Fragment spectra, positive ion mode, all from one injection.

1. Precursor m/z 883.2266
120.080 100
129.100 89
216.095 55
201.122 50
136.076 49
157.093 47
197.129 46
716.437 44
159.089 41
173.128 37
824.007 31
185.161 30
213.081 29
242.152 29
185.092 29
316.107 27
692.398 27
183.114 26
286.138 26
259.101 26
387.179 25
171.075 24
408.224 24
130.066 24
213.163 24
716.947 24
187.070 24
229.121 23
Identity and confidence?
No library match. No formula scored well. By mass alone: 136.076 C8H10NO+, 130.066 C9H8N+. Elutes at 505 s.

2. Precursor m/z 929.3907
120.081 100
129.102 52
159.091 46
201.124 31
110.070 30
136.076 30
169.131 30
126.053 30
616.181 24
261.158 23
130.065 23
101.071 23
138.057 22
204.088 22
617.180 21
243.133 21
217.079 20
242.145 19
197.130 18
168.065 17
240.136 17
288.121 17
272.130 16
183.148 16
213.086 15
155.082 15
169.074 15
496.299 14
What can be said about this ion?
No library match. No formula scored well. By mass alone: 130.065 C9H8N+, 101.071 C4H9N2O+. Elutes at 472 s.

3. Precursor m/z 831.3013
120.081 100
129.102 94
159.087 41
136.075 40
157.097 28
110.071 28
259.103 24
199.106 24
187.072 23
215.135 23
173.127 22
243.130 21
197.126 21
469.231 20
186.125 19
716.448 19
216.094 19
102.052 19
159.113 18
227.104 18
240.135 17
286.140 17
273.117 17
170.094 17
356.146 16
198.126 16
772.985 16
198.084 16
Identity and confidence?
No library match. No formula scored well. Elutes at 481 s.

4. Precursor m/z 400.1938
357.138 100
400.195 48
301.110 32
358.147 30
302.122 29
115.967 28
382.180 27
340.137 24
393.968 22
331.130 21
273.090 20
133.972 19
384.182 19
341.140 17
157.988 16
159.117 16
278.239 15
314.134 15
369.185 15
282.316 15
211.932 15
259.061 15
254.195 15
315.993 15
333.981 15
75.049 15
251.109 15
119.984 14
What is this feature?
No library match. No formula scored well. Losses from the precursor: C3H6 to 358.147. By mass alone: 159.117 C12H15+. Elutes at 473 s.

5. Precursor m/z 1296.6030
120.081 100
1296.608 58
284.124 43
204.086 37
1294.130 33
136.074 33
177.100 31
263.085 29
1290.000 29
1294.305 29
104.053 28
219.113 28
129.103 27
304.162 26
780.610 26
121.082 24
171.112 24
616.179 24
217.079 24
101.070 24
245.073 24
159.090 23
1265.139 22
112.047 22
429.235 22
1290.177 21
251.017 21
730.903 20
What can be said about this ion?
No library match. No formula scored well. By mass alone: 101.070 C4H9N2O+. Elutes at 496 s.

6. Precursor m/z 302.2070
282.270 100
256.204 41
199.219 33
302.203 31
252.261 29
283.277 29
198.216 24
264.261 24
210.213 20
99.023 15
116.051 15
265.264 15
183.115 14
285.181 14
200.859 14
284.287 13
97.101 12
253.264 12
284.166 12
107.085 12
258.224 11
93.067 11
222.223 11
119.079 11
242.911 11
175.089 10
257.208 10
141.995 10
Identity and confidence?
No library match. No formula scored well. Losses from the precursor: NH3 to 285.181. By mass alone: 97.101 C7H13+. Elutes at 489 s.

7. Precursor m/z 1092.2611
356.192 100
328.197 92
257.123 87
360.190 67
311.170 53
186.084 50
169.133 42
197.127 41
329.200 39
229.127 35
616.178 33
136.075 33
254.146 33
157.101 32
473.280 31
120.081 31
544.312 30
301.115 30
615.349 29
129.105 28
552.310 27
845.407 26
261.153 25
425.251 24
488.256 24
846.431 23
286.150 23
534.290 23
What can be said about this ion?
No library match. No formula scored well. By mass alone: 157.101 C12H13+. Elutes at 506 s.

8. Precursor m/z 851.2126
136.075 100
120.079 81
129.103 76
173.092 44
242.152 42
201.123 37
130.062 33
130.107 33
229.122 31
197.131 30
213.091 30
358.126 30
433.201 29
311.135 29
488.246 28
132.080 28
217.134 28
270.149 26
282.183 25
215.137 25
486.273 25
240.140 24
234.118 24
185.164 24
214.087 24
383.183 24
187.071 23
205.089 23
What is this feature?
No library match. No formula scored well. By mass alone: 132.080 C9H10N+. Elutes at 484 s.

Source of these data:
Sample origin: Homo sapiens
Acquired on: maXis
Preparation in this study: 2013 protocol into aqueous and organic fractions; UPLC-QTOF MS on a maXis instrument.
Study design: Human gastrointestinal mucosal biopsies and stool were profiled by untargeted LC-MS metabolomics. Aqueous and organic extraction fractions were measured separately.
Method: aqueous extract, maXis
Material: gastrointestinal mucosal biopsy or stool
Dataset: Human dataset
